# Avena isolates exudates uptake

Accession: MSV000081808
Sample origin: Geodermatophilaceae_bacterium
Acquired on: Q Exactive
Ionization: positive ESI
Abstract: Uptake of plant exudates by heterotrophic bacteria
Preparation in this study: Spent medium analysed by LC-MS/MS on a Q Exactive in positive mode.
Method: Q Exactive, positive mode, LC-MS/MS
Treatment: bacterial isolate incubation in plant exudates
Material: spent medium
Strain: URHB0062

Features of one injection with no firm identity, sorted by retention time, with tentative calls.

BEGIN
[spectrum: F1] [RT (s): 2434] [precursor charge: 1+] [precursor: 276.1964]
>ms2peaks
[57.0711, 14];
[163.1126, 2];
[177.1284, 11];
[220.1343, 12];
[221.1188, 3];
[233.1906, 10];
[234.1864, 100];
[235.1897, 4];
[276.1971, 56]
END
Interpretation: Unassigned.

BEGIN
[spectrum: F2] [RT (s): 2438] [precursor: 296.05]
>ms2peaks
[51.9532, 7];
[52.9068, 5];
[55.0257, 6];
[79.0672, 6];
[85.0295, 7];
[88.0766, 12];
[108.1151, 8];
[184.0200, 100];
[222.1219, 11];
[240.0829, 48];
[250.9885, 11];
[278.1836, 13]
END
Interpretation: Fragments with one fitting formula: 88.0766 C4H10NO+, 85.0295 C4H5O2+.

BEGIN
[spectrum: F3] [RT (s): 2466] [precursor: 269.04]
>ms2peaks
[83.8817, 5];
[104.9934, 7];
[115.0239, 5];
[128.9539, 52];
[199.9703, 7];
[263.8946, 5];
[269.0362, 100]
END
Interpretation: Reads as inorganic or metal-containing ion.

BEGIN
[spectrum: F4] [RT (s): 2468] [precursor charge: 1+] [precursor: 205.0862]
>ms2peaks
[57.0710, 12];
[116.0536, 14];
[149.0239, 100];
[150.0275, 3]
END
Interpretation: Unassigned.

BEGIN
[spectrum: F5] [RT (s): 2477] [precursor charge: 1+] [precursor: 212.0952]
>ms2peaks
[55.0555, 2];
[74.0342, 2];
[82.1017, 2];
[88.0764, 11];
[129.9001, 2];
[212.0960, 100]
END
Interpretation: Fragments with one fitting formula: 88.0764 C4H10NO+.

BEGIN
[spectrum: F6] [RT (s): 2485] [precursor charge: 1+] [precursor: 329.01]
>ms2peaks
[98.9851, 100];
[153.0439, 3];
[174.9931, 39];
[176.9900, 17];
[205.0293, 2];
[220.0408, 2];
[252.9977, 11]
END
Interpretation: No confident match or formula.

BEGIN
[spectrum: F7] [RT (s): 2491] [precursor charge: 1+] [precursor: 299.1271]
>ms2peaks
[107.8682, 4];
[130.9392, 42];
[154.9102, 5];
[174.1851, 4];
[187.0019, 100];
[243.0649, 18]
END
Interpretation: Unknown.

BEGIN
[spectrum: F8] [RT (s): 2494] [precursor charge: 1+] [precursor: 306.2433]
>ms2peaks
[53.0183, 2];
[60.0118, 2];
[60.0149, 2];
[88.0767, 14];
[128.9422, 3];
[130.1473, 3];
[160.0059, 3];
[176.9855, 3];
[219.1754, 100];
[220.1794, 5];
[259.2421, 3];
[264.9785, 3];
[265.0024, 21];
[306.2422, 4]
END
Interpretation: Fragments with one fitting formula: 88.0767 C4H10NO+.
